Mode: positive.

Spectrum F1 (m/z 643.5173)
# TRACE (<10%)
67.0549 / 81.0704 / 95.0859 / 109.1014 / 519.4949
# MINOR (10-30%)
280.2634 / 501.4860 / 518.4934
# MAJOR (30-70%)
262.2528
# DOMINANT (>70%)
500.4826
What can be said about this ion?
[M+H]+ of C36H71N2O5P; a weak lead is CCCCCCCCCC=CCCC=CC(O)C(COP(=O)(O)CCN)NC(=O)CCCCCCCCCCCCCCC or something close to it. It comes off at 55.3 min.
Possible structures for C36H71N2O5P [M+H]+ (probability): CCCCCCCCCC=CCCC=CC(O)C(COP(=O)(O)CCN)NC(=O)CCCCCCCCCCCCCCC: 0.38; none of these: 0.62
Peak formulas, by exact mass: m/z 67.0549 C5H7+; m/z 81.0704 C6H9+; m/z 95.0859 C7H11+; m/z 109.1014 C8H13+; m/z 262.2528 C18H32N+; m/z 280.2634 C18H34NO+; m/z 500.4826 C34H62NO+; m/z 518.4934 C34H64NO2+

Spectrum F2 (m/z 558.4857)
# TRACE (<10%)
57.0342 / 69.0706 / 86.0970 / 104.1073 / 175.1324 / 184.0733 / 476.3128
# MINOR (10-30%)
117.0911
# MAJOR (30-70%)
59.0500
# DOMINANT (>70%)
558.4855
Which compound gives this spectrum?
Tentatively the lipid Cer 34:2;O2 (C34H65NO3, [M+Na]+). Another ion of the same compound would help confirm this. It comes off at 55.3 min.
Peak formulas, by exact mass: m/z 57.0342 C3H5O+; m/z 59.0500 C3H7O+; m/z 69.0706 C5H9+; m/z 86.0970 C5H12N+; m/z 104.1073 C5H14NO+; m/z 117.0911 C6H13O2+; m/z 175.1324 C9H19O3+; m/z 558.4855 precursor

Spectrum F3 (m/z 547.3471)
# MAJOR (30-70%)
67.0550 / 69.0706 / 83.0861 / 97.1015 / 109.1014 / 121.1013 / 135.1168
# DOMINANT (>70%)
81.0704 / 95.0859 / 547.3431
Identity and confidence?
Candidate ion formulas, none certain: C28H51O10+, score 0.75. The first would be C28H50O10 as [M+H]+. If C28H51O10+: fragments: 135.1168 C10H15+, 121.1013 C9H13+, 109.1014 C8H13+, 97.1015 C7H13+, 95.0859 C7H11+, 83.0861 C6H11+, 81.0704 C6H9+, 69.0706 C5H9+, 67.0550 C5H7+. It comes off at 55.3 min.

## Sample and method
Organism or sample type: Bathymodiolus childressi
MS platform: Q Exactive
Preparation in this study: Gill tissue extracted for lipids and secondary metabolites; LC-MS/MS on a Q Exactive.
Material: gill tissue
Data set: Bathymodiolus comp
MassIVE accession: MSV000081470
